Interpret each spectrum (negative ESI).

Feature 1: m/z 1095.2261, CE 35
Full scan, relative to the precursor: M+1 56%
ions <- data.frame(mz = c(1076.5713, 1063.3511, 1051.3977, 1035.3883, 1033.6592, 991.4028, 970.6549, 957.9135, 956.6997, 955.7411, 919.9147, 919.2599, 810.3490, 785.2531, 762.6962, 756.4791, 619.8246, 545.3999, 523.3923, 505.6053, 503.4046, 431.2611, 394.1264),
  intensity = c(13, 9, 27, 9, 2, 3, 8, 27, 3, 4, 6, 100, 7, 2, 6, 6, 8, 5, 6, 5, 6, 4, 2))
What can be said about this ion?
Tentative composition C50H47O28-. Retention 51.2 min.

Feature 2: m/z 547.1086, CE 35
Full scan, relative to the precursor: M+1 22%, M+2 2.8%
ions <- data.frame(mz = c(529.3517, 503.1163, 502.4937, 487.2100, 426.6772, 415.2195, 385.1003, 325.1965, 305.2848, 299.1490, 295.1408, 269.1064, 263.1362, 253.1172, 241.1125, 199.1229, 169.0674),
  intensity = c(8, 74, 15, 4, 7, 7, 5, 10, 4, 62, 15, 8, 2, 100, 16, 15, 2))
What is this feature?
Tentative composition C25H23O14-. This scan alone may not settle the call. Much of the strong signal is not assigned to this ion. Retention 51.2 min.

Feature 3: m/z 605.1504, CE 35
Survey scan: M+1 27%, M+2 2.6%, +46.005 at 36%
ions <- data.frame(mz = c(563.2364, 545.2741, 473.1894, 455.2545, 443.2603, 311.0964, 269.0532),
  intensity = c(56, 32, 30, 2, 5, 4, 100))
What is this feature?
Tentative composition C28H29O15-. This scan alone may not settle the call. Much of the strong signal is not assigned to this ion. Retention 51.2 min.

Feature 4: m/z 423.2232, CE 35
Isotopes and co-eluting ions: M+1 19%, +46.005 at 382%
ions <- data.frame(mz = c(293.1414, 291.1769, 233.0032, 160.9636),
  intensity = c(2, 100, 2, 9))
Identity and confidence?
Tentative composition C19H35O10-. Much of the strong signal is not assigned to this ion. Retention 51.3 min.

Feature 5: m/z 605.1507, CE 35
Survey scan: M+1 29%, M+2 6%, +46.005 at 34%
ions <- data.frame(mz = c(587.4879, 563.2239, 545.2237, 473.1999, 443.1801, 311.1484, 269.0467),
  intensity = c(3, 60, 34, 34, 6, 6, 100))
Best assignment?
Tentative composition C28H29O15-. This scan alone may not settle the call. Much of the strong signal is not assigned to this ion. Retention 51.3 min.

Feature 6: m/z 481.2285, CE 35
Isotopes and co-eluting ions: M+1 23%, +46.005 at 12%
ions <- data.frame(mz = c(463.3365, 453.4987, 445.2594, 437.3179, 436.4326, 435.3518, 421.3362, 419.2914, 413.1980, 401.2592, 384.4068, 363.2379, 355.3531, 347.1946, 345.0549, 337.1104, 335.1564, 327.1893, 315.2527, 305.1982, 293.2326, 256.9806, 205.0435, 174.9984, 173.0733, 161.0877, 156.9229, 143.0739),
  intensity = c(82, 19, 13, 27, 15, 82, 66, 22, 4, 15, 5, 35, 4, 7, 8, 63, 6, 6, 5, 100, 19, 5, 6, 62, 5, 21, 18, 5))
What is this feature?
Tentative composition C21H37O12-. Much of the strong signal is not assigned to this ion. Retention 51.3 min.

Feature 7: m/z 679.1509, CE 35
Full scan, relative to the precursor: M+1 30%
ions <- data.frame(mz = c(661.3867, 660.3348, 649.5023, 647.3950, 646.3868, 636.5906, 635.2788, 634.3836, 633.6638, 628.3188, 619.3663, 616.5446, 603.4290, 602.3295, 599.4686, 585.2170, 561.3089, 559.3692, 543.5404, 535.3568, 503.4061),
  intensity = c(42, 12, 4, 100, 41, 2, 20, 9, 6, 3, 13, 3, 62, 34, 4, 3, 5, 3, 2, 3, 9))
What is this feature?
Tentative composition C30H31O18-. Much of the strong signal is not assigned to this ion. Retention 51.4 min.

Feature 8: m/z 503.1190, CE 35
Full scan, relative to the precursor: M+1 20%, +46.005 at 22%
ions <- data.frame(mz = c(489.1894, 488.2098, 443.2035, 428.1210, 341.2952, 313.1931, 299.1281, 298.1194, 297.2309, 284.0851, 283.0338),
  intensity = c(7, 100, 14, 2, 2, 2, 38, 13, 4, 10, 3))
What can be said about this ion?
Tentative composition C24H23O12-. This scan alone may not settle the call. Much of the strong signal is not assigned to this ion. Retention 51.5 min.

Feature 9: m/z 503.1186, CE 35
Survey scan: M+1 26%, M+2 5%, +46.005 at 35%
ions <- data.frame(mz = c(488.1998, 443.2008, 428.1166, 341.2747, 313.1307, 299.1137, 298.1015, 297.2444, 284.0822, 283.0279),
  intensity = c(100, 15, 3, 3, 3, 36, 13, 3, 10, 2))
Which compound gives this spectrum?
Tentative composition C24H23O12-. This scan alone may not settle the call. Much of the strong signal is not assigned to this ion. Retention 51.6 min.

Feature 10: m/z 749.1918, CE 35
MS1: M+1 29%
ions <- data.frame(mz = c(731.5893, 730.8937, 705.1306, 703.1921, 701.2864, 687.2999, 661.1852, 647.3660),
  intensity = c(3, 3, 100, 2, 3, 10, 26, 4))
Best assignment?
Ranked ion formulas (unconfirmed): C27H42O22P-, score 0.82. Top candidate: [M-H]- of C27H43O22P. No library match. Retention 51.6 min.

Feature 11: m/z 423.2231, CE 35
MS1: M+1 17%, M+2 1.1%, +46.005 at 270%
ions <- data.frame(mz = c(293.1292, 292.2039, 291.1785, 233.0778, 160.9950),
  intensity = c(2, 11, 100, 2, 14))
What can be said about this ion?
Tentative composition C19H35O10-. Retention 51.6 min.

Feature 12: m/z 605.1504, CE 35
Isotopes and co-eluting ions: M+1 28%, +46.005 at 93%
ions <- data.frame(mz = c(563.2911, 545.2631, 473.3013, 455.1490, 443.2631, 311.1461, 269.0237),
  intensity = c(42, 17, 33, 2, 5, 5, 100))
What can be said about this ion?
Tentative composition C28H29O15-. This scan alone may not settle the call. Retention 51.8 min.

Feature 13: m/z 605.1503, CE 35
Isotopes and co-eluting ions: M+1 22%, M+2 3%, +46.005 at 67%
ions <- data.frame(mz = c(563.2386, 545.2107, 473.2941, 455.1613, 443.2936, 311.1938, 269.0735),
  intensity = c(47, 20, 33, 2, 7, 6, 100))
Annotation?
Tentative composition C28H29O15-. This scan alone may not settle the call. Much of the strong signal is not assigned to this ion. Retention 51.9 min.

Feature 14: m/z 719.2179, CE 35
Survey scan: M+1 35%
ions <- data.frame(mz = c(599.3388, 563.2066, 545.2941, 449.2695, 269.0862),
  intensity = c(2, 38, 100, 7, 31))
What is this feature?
Ranked ion formulas (unconfirmed): C26H45N2O17P2-, score 0.08. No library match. Retention 52.0 min.

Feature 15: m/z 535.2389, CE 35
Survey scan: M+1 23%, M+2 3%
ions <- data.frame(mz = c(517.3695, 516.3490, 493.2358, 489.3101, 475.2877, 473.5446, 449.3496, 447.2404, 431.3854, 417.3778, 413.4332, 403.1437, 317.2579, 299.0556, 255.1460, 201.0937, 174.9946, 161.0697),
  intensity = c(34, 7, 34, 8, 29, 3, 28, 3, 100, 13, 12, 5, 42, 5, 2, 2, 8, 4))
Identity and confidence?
Tentative composition C24H39O13-. This scan alone may not settle the call. Much of the strong signal is not assigned to this ion. Retention 52.0 min.

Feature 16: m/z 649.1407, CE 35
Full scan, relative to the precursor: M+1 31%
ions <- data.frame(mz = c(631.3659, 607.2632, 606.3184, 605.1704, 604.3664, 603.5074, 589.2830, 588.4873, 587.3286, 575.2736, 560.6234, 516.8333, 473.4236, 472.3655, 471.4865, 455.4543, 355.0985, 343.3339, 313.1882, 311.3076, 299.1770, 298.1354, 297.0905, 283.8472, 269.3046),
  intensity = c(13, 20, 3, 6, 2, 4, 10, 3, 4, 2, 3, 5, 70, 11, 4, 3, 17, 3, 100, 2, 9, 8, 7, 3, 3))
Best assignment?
Tentative composition C29H29O17-. Retention 52.0 min.

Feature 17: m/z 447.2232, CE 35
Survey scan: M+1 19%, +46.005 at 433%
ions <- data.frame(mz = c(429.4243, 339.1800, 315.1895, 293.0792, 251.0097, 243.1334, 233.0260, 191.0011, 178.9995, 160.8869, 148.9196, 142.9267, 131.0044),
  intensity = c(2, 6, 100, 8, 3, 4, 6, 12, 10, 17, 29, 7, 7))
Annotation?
Tentative composition C21H35O10-. This scan alone may not settle the call. Much of the strong signal is not assigned to this ion. Retention 52.1 min.

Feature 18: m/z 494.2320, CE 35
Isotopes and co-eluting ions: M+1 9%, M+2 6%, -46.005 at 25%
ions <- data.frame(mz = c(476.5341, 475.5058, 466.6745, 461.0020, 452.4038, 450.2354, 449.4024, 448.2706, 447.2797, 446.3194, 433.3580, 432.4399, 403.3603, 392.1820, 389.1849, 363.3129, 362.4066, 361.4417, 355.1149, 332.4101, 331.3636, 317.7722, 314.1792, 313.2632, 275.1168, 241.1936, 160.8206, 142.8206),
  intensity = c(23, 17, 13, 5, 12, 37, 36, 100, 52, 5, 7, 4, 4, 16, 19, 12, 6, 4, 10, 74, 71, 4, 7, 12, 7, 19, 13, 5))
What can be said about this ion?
Tentative composition C22H37O12-. What was isolated is the M+1 isotope of that ion. Retention 52.1 min.

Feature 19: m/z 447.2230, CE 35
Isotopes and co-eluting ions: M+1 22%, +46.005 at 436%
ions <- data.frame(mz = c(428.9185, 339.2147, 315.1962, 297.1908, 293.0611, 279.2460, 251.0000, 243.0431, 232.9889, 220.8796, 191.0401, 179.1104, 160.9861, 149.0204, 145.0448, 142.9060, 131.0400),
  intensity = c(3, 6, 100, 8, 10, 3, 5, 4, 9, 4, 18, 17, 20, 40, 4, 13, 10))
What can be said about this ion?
Tentative composition C21H35O10-. This scan alone may not settle the call. Retention 52.1 min.

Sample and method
Listed for the study as a whole: Petroselinum crispum, blank sample
Mass spectrometer: LTQ-FT (Thermo Fisher Scientific)
Sample: organism: Petroselinum crispum; tissue: shoot; treatment: cultivation shelf grown, 15N labeled
Project: LC-MS analysis of parsley
